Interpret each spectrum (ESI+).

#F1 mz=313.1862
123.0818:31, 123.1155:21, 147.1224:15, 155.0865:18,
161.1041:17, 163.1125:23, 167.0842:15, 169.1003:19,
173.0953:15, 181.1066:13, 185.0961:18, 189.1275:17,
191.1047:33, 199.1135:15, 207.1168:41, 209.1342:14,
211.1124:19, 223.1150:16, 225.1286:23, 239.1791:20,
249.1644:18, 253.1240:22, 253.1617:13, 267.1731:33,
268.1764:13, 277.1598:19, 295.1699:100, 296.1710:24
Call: Fragments with one fitting formula: 123.0818 C8H11O+. No formula scored well. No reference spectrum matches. RT 14.5 min.

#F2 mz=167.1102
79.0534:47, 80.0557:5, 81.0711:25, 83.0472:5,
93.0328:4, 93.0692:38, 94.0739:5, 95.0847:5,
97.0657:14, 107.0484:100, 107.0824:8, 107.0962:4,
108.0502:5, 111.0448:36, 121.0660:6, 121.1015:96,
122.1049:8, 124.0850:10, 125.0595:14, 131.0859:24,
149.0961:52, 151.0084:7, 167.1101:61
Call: No formula scored well. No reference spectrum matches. RT 14.5 min.

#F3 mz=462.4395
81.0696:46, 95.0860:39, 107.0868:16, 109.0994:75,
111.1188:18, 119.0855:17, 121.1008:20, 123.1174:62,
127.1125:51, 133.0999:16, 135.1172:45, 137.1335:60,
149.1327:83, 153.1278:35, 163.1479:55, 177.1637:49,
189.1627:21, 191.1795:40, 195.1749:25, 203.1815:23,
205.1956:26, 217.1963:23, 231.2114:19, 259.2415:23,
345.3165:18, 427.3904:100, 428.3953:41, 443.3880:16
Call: Fragments with one fitting formula: 137.1335 C10H17+, 135.1172 C10H15+, 123.1174 C9H15+, 107.0868 C8H11+, 95.0860 C7H11+. Ranked ion formulas (unconfirmed): C29H56N3O+ 0.27. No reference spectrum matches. RT 14.5 min.

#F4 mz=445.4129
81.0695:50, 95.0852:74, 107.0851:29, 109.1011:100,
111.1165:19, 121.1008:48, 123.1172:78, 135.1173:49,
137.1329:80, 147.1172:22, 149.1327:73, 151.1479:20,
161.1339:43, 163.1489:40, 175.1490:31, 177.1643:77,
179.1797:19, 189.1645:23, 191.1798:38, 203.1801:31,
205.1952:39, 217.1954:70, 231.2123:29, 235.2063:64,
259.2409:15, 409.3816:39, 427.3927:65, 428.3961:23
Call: Fragments with one fitting formula: 163.1489 C12H19+, 137.1329 C10H17+, 135.1173 C10H15+, 123.1172 C9H15+, 111.1165 C8H15+. Ranked ion formulas (unconfirmed): C29H53N2O+ 0.39. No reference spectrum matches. RT 14.8 min.

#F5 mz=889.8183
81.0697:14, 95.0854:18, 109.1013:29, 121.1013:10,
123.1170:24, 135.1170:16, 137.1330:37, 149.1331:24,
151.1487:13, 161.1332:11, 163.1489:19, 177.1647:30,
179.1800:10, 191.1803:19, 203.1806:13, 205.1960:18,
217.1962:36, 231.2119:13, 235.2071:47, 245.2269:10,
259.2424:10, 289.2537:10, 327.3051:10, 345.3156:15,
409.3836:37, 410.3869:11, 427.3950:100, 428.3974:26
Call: Fragments with one fitting formula: 163.1489 C12H19+, 151.1487 C11H19+, 137.1330 C10H17+. No formula scored well. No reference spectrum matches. RT 14.8 min.

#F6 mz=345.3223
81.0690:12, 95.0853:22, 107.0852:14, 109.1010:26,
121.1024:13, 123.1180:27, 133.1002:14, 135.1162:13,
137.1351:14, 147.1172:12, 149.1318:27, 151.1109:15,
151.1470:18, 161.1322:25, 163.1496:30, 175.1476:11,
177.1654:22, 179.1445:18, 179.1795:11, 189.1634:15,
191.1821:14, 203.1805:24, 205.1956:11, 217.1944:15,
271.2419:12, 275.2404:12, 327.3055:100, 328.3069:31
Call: Fragments with one fitting formula: 123.1180 C9H15+, 121.1024 C9H13+. No formula scored well. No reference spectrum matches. RT 14.8 min.

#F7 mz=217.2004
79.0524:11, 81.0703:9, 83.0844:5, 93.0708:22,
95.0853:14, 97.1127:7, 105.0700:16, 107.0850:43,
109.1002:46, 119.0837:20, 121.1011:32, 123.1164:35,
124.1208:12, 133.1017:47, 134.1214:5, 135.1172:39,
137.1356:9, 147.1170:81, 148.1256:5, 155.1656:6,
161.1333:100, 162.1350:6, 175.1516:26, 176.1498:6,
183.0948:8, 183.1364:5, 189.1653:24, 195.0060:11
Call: Mass differences fit C3H6 to 175.1516. No formula scored well. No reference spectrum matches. RT 14.8 min.

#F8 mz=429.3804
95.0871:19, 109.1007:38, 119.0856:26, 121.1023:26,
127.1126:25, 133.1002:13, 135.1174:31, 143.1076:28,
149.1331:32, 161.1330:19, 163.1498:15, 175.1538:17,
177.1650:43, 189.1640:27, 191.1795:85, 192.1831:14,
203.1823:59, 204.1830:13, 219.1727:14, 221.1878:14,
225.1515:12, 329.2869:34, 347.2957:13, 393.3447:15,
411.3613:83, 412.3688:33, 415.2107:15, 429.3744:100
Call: Fragments with one fitting formula: 135.1174 C10H15+, 121.1023 C9H13+, 95.0871 C7H11+. No formula scored well. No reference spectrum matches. RT 15.2 min.

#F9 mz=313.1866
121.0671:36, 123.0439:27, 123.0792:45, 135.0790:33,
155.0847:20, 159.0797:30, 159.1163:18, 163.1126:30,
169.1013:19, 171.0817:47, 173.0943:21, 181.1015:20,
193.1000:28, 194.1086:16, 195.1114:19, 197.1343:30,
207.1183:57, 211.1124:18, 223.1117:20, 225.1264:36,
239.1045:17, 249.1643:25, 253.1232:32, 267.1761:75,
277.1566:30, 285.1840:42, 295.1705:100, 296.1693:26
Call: No formula scored well. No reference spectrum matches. RT 15.3 min.

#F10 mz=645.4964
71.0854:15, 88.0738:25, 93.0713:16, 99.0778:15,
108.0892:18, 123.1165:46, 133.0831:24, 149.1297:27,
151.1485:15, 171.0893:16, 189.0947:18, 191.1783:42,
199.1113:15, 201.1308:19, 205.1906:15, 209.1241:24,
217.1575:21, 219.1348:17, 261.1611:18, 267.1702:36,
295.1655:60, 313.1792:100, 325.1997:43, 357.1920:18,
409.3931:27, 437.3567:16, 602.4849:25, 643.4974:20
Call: Mass differences fit HNCO to 602.4849. Fragments with one fitting formula: 151.1485 C11H19+, 93.0713 C7H9+, 88.0738 C4H10NO+, 71.0854 C5H11+. No formula scored well. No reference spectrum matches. RT 15.3 min.

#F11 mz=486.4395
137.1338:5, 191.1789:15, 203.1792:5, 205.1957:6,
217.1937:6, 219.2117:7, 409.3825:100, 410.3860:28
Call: Fragments with one fitting formula: 137.1338 C10H17+. Ranked ion formulas (unconfirmed): C31H56N3O+ 0.16. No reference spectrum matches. RT 15.4 min.

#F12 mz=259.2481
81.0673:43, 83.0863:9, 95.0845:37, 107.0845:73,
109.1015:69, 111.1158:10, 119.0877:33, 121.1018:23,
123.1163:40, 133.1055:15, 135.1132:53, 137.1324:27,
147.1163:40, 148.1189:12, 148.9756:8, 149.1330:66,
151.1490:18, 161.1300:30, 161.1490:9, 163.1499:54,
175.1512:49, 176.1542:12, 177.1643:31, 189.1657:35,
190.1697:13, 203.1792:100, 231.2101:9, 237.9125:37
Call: No formula scored well. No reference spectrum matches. RT 15.8 min.

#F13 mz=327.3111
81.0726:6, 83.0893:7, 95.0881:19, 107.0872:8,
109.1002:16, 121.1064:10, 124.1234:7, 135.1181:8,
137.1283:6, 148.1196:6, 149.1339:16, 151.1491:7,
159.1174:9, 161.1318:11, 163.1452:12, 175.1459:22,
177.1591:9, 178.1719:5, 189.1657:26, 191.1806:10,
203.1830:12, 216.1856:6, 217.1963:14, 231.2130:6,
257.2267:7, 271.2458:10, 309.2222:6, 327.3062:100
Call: Mass differences fit C4H8 to 271.2458. Fragments with one fitting formula: 107.0872 C8H11+. No formula scored well. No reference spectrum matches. RT 15.8 min.

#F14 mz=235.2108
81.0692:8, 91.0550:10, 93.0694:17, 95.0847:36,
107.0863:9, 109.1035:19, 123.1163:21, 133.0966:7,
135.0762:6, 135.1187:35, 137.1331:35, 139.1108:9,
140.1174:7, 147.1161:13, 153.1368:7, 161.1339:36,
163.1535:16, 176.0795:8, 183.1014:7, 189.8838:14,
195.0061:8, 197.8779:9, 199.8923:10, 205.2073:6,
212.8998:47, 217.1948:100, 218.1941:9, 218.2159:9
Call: Fragments with one fitting formula: 163.1535 C6H19N4O+. No formula scored well. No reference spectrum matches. RT 16.2 min.

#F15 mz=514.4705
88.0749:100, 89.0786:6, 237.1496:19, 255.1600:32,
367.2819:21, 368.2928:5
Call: Fragments with one fitting formula: 88.0749 C4H10NO+. Ranked ion formulas (unconfirmed): C33H60N3O+ 0.09. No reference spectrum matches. RT 16.2 min.

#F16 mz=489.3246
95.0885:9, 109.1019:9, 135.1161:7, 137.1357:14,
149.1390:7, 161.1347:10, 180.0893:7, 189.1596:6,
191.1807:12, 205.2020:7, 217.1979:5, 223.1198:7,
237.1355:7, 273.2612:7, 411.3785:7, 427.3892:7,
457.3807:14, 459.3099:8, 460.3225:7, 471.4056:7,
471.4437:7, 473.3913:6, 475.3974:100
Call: Fragments with one fitting formula: 109.1019 C8H13+. No formula scored well. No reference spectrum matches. RT 16.3 min.

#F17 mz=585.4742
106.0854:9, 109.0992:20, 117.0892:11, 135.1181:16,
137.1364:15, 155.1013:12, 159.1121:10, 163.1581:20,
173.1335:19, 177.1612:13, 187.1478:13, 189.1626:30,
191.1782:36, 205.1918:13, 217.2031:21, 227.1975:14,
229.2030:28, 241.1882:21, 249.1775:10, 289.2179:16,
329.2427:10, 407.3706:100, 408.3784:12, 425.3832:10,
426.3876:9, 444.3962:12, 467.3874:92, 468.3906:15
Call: Fragments with one fitting formula: 135.1181 C10H15+, 106.0854 C4H12NO2+. No formula scored well. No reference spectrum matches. RT 16.8 min.

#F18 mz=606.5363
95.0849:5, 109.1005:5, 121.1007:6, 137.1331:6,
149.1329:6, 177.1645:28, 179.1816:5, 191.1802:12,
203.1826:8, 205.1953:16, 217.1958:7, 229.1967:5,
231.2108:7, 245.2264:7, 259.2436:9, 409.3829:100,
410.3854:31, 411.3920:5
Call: Fragments with one fitting formula: 137.1331 C10H17+. No formula scored well. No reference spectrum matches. RT 17.2 min.

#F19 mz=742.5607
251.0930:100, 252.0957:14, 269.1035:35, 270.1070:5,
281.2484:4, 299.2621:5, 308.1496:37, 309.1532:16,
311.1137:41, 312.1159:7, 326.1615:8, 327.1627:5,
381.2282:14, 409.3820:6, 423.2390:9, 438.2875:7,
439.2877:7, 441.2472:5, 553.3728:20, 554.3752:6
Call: Ranked ion formulas (unconfirmed): C45H76NO7+ 0.10. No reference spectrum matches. RT 17.3 min.

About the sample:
Species: Euphorbia horrida
Acquired on: Maxis II q-TOF
Preparation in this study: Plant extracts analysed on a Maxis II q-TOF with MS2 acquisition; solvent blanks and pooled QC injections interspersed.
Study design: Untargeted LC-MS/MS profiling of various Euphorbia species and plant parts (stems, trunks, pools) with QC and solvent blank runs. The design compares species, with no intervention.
Title: Various plant parts
MassIVE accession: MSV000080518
